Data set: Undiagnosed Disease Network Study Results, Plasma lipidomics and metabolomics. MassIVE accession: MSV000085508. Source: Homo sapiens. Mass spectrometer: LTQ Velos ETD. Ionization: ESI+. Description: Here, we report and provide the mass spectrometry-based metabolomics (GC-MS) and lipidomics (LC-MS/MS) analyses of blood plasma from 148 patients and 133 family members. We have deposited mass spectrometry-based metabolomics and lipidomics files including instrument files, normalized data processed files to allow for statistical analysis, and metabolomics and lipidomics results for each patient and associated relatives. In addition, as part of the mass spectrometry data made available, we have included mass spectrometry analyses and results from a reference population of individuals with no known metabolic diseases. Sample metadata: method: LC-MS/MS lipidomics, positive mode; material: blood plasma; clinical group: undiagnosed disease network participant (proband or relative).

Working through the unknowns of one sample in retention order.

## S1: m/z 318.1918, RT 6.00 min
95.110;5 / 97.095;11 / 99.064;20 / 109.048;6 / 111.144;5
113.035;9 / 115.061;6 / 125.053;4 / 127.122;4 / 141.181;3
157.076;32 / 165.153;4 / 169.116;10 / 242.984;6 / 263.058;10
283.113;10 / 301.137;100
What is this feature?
Composition C15H28NO6+; not identified further. This scan alone may not settle the call. Much of the strong signal is not assigned to this ion.

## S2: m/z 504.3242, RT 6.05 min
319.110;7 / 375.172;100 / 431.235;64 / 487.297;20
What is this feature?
Ion formula probably C29H47NO4P+.
Peak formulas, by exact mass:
- 319.110: C17H20O4P+ (loss of C12H27N)
- 375.172: C21H28O4P+ (loss of C8H19N)
- 431.235: C25H36O4P+ (loss of C4H11N)
- 487.297: C29H44O4P+ (loss of NH3)
Ranked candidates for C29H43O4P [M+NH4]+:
- CC(C)(C)c1cc2c(c(C(C)(C)C)c1)OP(=O)(O)Oc1c(cc(C(C)(C)C)cc1C(C)(C)C)C2 0.47
- something else 0.53

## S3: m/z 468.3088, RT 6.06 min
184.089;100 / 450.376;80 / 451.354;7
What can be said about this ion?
Ion formula probably C22H47NO7P+. Likely class: Glycerophospholipids. This scan alone may not settle the call.

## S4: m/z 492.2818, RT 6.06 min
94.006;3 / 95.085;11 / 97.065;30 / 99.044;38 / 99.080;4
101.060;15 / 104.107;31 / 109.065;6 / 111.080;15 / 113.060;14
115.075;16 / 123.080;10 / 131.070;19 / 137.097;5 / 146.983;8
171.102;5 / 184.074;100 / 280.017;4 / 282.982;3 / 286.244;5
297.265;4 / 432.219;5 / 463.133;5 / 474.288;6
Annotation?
Fragments with one fitting formula: 171.102 C9H15O3+, 131.070 C6H11O3+, 113.060 C6H9O2+, 111.080 C7H11O+, 109.065 C7H9O+, 104.107 C5H14NO+, 101.060 C5H9O2+, 99.044 C5H7O2+, 95.085 C7H11+. Often a marker: 104.107 (choline); isomers are possible. Formula: undetermined. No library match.

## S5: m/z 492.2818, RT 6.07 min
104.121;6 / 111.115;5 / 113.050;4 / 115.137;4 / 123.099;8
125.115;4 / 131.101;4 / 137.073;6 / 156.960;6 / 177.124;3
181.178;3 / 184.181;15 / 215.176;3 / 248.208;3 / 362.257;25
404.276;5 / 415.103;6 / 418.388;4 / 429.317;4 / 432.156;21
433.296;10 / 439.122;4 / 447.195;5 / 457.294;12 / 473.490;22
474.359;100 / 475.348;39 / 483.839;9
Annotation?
Ion formula probably C23H42NO10+. This scan alone may not settle the call.

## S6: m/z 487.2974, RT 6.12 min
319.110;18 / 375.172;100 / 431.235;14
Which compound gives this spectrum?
Tentatively CC(C)(C)c1cc2c(c(C(C)(C)C)c1)OP(=O)(O)Oc1c(cc(C(C)(C)C)cc1C(C)(C)C)C2 (C29H43O4P, [M+H]+). Likely class: Organic phosphoric acids and derivatives.
Peak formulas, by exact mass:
- 319.110: C17H20O4P+ (loss of C12H24)
- 375.172: C21H28O4P+ (loss of C8H16)
- 431.235: C25H36O4P+ (loss of C4H8)
Ranked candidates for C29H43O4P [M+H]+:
- CC(C)(C)c1cc2c(c(C(C)(C)C)c1)OP(=O)(O)Oc1c(cc(C(C)(C)C)cc1C(C)(C)C)C2 0.54
- CC(C)(C)c1ccc2c(C(C)(C)C)c1Cc1c(C(C)(C)C)ccc(c1C(C)(C)C)OP(=O)(O)O2 0.04
- COP1(=O)Oc2c(cc(C(C)(C)C)cc2C(C)(C)C)-c2cc(C(C)(C)C)cc(C(C)(C)C)c2O1 0.04
- CC(C)(C)c1cc2c(c(C(C)(C)C)c1)Cc1c(cc(C(C)(C)C)cc1C(C)(C)C)OP(=O)(O)O2 0.04
- something else 0.34

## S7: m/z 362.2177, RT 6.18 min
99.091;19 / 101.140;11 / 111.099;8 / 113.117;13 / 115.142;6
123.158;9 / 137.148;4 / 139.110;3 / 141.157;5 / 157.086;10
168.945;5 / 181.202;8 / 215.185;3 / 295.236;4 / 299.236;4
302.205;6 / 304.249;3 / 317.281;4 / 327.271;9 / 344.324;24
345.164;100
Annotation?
Composition C17H32NO7+; not identified further. This scan alone may not settle the call.

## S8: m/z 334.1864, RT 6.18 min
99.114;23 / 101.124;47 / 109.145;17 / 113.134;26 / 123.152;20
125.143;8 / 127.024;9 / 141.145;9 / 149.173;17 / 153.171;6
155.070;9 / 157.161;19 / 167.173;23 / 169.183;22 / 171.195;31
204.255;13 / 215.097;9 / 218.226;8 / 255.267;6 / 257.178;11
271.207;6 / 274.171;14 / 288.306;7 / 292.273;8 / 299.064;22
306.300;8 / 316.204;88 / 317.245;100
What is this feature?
Ion formula probably C15H28NO7+. This scan alone may not settle the call.

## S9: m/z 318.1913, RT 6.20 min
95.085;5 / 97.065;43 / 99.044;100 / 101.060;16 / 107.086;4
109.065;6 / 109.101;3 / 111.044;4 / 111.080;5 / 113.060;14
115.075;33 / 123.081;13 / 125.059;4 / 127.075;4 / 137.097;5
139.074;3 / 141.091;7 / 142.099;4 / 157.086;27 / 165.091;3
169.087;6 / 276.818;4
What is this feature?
Ion C15H28NO6+, likely [M+NH4]+ of C15H24O6; structure open.
Peak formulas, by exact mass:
- 95.085: C7H11+
- 97.065: C6H9O+
- 99.044: C5H7O2+
- 101.060: C5H9O2+
- 107.086: C8H11+
- 109.065: C7H9O+
- 111.044: C6H7O2+
- 111.080: C7H11O+
- 113.060: C6H9O2+
- 115.075: C6H11O2+
- 123.081: C8H11O+ (loss of C7H17NO5)
- 125.059: C7H9O2+ (loss of C8H19NO4)
- 127.075: C7H11O2+ (loss of C8H17NO4)
- 137.097: C9H13O+ (loss of C6H15NO5)
- 141.091: C8H13O2+ (loss of C7H15NO4)
- 157.086: C8H13O3+ (loss of C7H15NO3)
- 169.087: C9H13O3+ (loss of C6H15NO3)
Ranked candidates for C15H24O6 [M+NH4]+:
- CC=COC1C(C2COC(C)(C)O2)OC2OC(C)(C)OC21 0.11
- something else 0.89

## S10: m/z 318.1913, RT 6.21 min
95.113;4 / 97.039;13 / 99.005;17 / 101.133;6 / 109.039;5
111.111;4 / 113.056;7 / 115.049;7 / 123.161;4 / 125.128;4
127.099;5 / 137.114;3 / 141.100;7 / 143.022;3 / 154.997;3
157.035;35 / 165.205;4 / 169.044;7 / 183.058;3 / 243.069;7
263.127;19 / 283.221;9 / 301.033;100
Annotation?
Composition C15H28NO6+; not identified further. This scan alone may not settle the call. Much of the strong signal is not assigned to this ion.

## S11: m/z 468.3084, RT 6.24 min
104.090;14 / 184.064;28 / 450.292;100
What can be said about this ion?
Ion formula probably C22H47NO7P+.

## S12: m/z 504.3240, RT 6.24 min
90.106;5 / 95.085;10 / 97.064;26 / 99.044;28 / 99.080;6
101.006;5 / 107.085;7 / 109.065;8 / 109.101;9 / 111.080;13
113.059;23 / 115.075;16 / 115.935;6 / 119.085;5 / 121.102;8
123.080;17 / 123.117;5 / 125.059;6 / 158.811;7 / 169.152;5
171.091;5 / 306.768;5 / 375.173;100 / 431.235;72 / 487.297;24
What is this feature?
Ion formula probably C29H47NO4P+.
Peak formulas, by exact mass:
- 95.085: C7H11+
- 97.064: C6H9O+
- 99.080: C6H11O+
- 107.085: C8H11+
- 109.065: C7H9O+
- 109.101: C8H13+
- 111.080: C7H11O+
- 119.085: C9H11+
- 121.102: C9H13+
- 123.080: C8H11O+
- 123.117: C9H15+
- 375.173: C21H28O4P+ (loss of C8H19N)
- 431.235: C25H36O4P+ (loss of C4H11N)
- 487.297: C29H44O4P+ (loss of NH3)
Ranked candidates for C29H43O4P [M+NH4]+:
- CC(C)(C)c1cc2c(c(C(C)(C)C)c1)OP(=O)(O)Oc1c(cc(C(C)(C)C)cc1C(C)(C)C)C2 0.47
- something else 0.53

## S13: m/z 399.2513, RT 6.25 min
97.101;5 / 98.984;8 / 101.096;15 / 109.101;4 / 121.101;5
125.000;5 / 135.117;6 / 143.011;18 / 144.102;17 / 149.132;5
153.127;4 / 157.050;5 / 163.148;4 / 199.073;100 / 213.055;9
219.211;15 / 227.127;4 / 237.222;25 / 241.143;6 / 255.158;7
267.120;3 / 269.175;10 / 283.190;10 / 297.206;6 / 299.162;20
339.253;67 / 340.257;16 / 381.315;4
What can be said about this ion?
Likely Tri(butoxyethyl)phosphate, CCCCOCCOP(=O)(OCCOCCCC)OCCOCCCC (C18H39O7P, [M+H]+). Likely class: Organic phosphoric acids and derivatives.
Peak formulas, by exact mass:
- 97.101: C7H13+
- 98.984: H4O4P+
- 101.096: C6H13O+
- 109.101: C8H13+
- 121.101: C9H13+
- 125.000: C2H6O4P+
- 135.117: C10H15+
- 143.011: C2H8O5P+
- 149.132: C11H17+
- 153.127: C10H17O+
- 157.050: C7H9O4+
- 163.148: C12H19+
- 199.073: C6H16O5P+
- 219.211: C16H27+ (loss of C2H13O7P)
- 237.222: C16H29O+ (loss of C2H11O6P)
- 269.175: C15H25O4+ (loss of C3H15O3P)
- 283.190: C16H27O4+ (loss of C2H13O3P)
- 297.206: C17H29O4+ (loss of CH11O3P)
- 299.162: C12H28O6P+ (loss of C6H12O)
Ranked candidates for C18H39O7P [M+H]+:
- Tri(butoxyethyl)phosphate, CCCCOCCOP(=O)(OCCOCCCC)OCCOCCCC 0.82
- tris[2-(2-methylpropoxy)ethyl] phosphate, CC(C)COCCOP(=O)(OCCOCC(C)C)OCCOCC(C)C 0.05
- tris[1-(2-methylpropoxy)ethyl] phosphate, CC(C)COC(C)OP(=O)(OC(C)OCC(C)C)OC(C)OCC(C)C 0.04
- something else 0.09

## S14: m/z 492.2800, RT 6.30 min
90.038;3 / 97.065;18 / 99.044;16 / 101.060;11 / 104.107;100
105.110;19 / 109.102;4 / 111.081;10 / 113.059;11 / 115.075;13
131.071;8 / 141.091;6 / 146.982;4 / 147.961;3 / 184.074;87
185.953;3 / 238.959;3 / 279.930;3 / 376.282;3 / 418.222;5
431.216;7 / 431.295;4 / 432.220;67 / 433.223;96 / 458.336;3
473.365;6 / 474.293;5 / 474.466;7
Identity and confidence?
Fragments with one fitting formula: 141.091 C8H13O2+, 131.071 C6H11O3+, 115.075 C6H11O2+, 111.081 C7H11O+, 104.107 C5H14NO+, 99.044 C5H7O2+. Often a marker: 104.107 (choline); isomers are possible. Formula: undetermined. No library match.

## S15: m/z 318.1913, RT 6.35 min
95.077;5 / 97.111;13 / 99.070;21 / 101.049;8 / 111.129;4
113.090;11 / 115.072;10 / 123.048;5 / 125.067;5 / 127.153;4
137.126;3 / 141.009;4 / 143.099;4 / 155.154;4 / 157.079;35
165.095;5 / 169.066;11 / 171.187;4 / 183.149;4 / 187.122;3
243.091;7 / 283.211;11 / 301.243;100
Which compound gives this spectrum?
Composition C15H28NO6+; not identified further. This scan alone may not settle the call. Much of the strong signal is not assigned to this ion.

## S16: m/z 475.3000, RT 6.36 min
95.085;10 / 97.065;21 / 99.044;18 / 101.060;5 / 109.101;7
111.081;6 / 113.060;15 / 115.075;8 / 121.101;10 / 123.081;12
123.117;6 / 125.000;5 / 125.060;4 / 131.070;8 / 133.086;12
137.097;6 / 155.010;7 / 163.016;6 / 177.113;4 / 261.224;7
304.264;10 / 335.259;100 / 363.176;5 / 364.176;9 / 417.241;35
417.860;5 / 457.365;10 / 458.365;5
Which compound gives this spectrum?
Fragments with one fitting formula: 137.097 C9H13O+, 133.086 C6H13O3+, 131.070 C6H11O3+, 123.117 C9H15+, 123.081 C8H11O+, 121.101 C9H13+, 115.075 C6H11O2+, 113.060 C6H9O2+, 111.081 C7H11O+, 109.101 C8H13+, 95.085 C7H11+. Formula: undetermined. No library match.

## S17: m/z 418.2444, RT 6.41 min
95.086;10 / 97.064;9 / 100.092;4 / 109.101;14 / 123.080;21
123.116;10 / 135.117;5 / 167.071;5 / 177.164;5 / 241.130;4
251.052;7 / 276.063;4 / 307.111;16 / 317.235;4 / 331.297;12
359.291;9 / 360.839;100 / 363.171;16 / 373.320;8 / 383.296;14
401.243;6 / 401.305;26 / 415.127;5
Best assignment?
Fragments with one fitting formula: 123.116 C9H15+, 123.080 C8H11O+, 109.101 C8H13+, 95.086 C7H11+. Formula: undetermined. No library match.

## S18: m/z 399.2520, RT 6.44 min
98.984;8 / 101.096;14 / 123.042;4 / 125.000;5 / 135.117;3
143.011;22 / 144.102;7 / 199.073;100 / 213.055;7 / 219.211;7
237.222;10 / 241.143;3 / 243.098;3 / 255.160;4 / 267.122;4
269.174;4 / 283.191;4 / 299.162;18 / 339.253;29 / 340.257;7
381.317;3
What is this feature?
Likely Tri(butoxyethyl)phosphate, CCCCOCCOP(=O)(OCCOCCCC)OCCOCCCC (C18H39O7P, [M+H]+). Likely class: Organic phosphoric acids and derivatives.
Peak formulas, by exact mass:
- 98.984: H4O4P+
- 101.096: C6H13O+
- 125.000: C2H6O4P+
- 143.011: C2H8O5P+
- 199.073: C6H16O5P+
- 219.211: C16H27+ (loss of C2H13O7P)
- 237.222: C16H29O+ (loss of C2H11O6P)
- 269.174: C15H25O4+ (loss of C3H15O3P)
- 283.191: C16H27O4+ (loss of C2H13O3P)
- 299.162: C12H28O6P+ (loss of C6H12O)
Ranked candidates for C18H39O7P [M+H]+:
- Tri(butoxyethyl)phosphate, CCCCOCCOP(=O)(OCCOCCCC)OCCOCCCC 0.87
- something else 0.13

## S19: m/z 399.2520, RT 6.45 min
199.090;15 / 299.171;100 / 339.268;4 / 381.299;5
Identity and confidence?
Composition C18H40O7P+; not identified further. This scan alone may not settle the call. Much of the strong signal is not assigned to this ion.
